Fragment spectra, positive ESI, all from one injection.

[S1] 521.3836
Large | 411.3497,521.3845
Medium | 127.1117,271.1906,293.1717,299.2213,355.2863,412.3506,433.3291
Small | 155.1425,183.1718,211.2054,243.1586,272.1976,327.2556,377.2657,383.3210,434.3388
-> Composition C29H54NaO6+; not identified further. Estimated probability 0.99. Retention time: 652 s.

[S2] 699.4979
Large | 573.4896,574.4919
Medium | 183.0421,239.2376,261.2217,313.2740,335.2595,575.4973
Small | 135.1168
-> Tentatively CCC=CCC=CCC=CCCCCCCCC(=O)OC(COC(=O)CCCCCCCCCCCCCCC)COP(=O)(O)OCC or a related isomer (C39H71O8P, [M+H]+). Class: Glycerophospholipids. Estimated probability 0.68. Retention time: 658 s.
Ranked candidates for C39H71O8P [M+H]+: CCC=CCC=CCC=CCCCCCCCC(=O)OC(COC(=O)CCCCCCCCCCCCCCC)COP(=O)(O)OCC: 68%; CCC=CCC=CCC=CCCCCCCCC(=O)OCC(COP(=O)(O)OCC)OC(=O)CCCCCCCCCCCCCCC (in silico): 4%; something else: 28%

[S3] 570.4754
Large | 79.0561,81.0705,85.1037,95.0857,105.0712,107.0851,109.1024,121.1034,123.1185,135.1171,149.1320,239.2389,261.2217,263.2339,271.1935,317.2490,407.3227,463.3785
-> By mass alone: 149.1320 C11H17+, 135.1171 C10H15+, 107.0851 C8H11+, 95.0857 C7H11+, 81.0705 C6H9+. No formula scored well. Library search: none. Retention time: 658 s.

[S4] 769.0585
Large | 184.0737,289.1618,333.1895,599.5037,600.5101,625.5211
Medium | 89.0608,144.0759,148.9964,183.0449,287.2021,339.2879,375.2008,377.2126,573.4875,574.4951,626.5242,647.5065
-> By mass alone: 144.0759 C5H10N3O2+, 89.0608 C4H9O2+. No formula scored well. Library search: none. Retention time: 659 s.

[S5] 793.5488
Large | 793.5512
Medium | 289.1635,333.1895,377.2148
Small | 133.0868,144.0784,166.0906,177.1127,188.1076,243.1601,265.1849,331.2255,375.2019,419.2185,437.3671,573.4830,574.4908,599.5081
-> By mass alone: 133.0868 C6H13O3+. Often a marker: 133.0868 (polyethylene glycol unit); isomers are possible. No formula scored well. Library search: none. Retention time: 656 s.

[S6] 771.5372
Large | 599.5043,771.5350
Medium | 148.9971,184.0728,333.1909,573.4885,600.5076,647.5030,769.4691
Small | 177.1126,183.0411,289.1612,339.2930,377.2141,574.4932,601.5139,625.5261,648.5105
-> No formula scored well. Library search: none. Retention time: 658 s.

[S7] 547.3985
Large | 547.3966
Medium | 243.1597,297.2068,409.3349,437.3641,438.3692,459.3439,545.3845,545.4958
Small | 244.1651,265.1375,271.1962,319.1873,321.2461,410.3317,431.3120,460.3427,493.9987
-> Tentative composition C31H56NaO6+. Retention time: 657 s.

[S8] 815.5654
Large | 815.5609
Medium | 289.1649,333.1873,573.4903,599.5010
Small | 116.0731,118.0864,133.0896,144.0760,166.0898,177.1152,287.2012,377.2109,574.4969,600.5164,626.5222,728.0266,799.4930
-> By mass alone: 144.0760 C5H10N3O2+, 118.0864 C5H12NO2+. No formula scored well. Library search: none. Retention time: 659 s.

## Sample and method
Source given for the study: food metagenome
Mass spectrometer: maXis
Preparation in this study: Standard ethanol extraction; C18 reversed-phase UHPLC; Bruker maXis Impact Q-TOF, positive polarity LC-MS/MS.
Sample: treatment: cooked; method: C18 RP-UHPLC, positive mode, maXis Impact; extract: ethanol
Data set: GFOP - Food - Plate12 fruit vegetable
Accession: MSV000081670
